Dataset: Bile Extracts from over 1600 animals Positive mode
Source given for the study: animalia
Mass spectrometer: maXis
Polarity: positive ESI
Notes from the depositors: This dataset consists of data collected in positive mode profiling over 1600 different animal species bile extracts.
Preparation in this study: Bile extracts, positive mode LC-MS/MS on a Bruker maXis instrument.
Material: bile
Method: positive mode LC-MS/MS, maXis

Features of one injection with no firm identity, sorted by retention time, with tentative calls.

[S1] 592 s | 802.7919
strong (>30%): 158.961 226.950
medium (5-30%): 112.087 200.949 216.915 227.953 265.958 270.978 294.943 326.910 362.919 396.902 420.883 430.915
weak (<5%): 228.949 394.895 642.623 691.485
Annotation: Reads as salt cluster ion (C9H13O20Cl2Na11K+).

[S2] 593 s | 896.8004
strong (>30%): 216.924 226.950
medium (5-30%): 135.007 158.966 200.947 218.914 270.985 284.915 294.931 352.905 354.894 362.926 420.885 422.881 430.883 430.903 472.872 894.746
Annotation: Reads as salt cluster ion (C12H12O24ClNa14+). This scan alone may not settle the call.

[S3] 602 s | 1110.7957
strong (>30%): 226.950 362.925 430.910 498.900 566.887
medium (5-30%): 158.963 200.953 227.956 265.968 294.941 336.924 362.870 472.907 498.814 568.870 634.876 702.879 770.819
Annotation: Reads as salt cluster ion (C16H12O28F6Na15+).

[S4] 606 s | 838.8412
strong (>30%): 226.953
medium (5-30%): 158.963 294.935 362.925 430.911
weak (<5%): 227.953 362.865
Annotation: Reads as salt cluster ion (C12H8O20F6Na11+).

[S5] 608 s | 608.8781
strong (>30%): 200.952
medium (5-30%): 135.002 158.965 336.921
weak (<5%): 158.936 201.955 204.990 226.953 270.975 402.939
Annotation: Reads as inorganic or metal-containing ion.

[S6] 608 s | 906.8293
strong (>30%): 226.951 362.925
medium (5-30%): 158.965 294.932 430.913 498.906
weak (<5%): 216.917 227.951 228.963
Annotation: Reads as salt cluster ion (C13H13O26Na14+). This scan alone may not settle the call.

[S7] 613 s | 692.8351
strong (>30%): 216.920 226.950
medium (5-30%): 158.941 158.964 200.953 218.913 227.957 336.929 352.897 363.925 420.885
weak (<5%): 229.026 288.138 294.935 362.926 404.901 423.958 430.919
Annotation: Reads as inorganic or metal-containing ion.

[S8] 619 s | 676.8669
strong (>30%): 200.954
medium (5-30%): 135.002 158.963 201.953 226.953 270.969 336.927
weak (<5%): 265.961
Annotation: Reads as inorganic or metal-containing ion.

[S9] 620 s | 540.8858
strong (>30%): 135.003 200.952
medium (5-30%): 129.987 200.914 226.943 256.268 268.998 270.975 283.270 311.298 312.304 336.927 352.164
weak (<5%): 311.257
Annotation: Reads as inorganic or metal-containing ion.

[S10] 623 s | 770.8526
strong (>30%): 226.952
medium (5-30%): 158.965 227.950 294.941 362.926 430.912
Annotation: Reads as salt cluster ion (C11H7O18F6Na10+). This scan alone may not settle the call.

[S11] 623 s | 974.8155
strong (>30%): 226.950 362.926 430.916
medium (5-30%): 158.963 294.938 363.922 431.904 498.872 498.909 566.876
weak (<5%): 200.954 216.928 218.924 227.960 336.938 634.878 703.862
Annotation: Best ion formula, uncertain: C63H108NO6+. This scan alone may not settle the call. Much of the strong signal is not assigned to this ion.

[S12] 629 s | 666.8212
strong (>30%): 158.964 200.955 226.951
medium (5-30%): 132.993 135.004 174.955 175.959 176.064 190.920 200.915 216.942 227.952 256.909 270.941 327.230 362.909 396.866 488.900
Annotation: Reads as inorganic or metal-containing ion.

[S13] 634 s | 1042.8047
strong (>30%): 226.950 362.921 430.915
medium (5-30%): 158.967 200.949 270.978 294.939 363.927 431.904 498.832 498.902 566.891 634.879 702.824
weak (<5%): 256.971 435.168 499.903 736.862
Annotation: Reads as salt cluster ion (C15H11O26F6Na14+).

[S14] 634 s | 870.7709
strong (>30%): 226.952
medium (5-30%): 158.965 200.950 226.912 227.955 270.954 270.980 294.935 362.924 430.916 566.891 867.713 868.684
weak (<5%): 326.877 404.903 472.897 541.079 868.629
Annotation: Reads as salt cluster ion (C9H16O25P2Na9K2+).

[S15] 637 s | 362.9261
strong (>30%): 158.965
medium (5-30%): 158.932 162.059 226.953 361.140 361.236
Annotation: Reads as inorganic or metal-containing ion.

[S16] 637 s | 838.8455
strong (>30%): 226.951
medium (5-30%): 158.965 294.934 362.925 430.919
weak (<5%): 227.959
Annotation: Reads as salt cluster ion (C12H8O20F6Na11+).

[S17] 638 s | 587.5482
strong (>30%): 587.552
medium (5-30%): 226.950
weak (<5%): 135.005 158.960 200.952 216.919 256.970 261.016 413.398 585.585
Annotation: Reads as inorganic or metal-containing ion.

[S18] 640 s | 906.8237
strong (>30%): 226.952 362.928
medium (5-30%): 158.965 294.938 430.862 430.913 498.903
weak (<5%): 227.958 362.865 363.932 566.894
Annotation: Reads as salt cluster ion (C13H13O26Na14+).

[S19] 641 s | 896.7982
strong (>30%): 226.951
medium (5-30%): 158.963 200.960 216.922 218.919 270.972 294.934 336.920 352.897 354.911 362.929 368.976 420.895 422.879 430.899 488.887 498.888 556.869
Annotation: Reads as salt cluster ion (C12H12O24ClNa14+). This scan alone may not settle the call.

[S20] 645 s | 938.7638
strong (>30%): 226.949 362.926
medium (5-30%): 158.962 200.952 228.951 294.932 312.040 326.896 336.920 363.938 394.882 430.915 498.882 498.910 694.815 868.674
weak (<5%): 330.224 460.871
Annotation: Reads as salt cluster ion (C10H17O27P2Na10K2+). This scan alone may not settle the call.

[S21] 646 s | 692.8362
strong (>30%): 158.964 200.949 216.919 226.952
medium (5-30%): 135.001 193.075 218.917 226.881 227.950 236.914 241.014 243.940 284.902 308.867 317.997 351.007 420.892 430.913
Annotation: Reads as inorganic or metal-containing ion.

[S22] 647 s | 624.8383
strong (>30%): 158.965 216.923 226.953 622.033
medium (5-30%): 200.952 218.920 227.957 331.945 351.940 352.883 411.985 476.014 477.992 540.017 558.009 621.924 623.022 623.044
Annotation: Reads as inorganic or metal-containing ion. This scan alone may not settle the call.

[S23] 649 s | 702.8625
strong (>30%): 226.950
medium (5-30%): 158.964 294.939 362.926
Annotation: Reads as salt cluster ion (C7H14O21P2Na9+). This scan alone may not settle the call.

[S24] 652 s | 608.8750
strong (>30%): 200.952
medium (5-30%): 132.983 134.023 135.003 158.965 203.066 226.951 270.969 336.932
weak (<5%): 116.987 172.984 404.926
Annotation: Reads as inorganic or metal-containing ion.

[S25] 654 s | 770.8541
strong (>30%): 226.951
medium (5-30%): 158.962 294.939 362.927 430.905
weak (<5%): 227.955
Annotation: Reads as salt cluster ion (C11H7O18F6Na10+). This scan alone may not settle the call.
